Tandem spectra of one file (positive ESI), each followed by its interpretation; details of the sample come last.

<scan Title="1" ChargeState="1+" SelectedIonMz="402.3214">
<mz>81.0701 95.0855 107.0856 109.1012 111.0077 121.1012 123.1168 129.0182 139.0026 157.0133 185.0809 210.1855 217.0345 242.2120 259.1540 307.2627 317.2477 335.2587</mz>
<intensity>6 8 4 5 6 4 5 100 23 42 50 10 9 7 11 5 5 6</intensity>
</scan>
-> Likely formula C22H40O5 ([M+NH4]+, ion C22H44NO5+). Estimated probability 0.74. Eluted at 10.9 min.
Assigned peaks: 335.2587 C21H35O3+ (CH9NO2 lost); 317.2477 C21H33O2+ (CH11NO3 lost); 307.2627 C20H35O2+ (C2H9NO3 lost); 259.1540 C13H23O5+; 242.2120 C14H28NO2+; 210.1855 C13H24NO+; 185.0809 C9H13O4+; 129.0182 C5H5O4+; 123.1168 C9H15+; 121.1012 C9H13+; 111.0077 C5H3O3+; 109.1012 C8H13+; 107.0856 C8H11+; 95.0855 C7H11+; 81.0701 C6H9+

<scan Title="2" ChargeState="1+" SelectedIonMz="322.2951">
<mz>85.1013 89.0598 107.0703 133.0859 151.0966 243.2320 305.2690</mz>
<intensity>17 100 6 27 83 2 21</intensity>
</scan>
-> [M+NH4]+ of C17H36O4; a weak lead is 2-[2-(2-undecoxyethoxy)ethoxy]ethanol, CCCCCCCCCCCOCCOCCOCCO or something close to it. Likely class: Organooxygen compounds. Estimated probability 0.69. Eluted at 10.8 min.
Structure candidates for C17H36O4 [M+NH4]+, most likely first: 2-[2-(2-undecoxyethoxy)ethoxy]ethanol, CCCCCCCCCCCOCCOCCOCCO 69%; 2-[2-[2-(9-methyldecoxy)ethoxy]ethoxy]ethanol, CC(C)CCCCCCCCOCCOCCOCCO 7%; other 24%
Assigned peaks: 305.2690 C17H37O4+ (NH3 lost); 151.0966 C6H15O4+; 107.0703 C4H11O3+; 85.1013 C6H13+

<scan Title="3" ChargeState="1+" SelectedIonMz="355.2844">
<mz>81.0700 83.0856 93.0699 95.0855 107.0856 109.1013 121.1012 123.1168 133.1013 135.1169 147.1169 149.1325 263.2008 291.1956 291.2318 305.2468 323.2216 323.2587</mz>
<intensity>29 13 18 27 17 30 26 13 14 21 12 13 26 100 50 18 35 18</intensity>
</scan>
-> Likely formula C21H38O4 ([M+H]+, ion C21H39O4+). Estimated probability 0.88. Eluted at 10.8 min.
Assigned peaks: 323.2587 C20H35O3+ (CH4O lost); 305.2468 C20H33O2+ (CH6O2 lost); 291.2318 C19H31O2+ (C2H8O2 lost); 149.1325 C11H17+; 147.1169 C11H15+; 135.1169 C10H15+; 133.1013 C10H13+; 123.1168 C9H15+; 121.1012 C9H13+; 109.1013 C8H13+; 107.0856 C8H11+; 95.0855 C7H11+; 93.0699 C7H9+; 83.0856 C6H11+; 81.0700 C6H9+

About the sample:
Instrument: Q Exactive
Study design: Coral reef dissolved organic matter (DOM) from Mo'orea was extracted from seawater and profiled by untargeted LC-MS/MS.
Run type: standard
Method: Q Exactive LC-MS/MS, PPL extract
Project: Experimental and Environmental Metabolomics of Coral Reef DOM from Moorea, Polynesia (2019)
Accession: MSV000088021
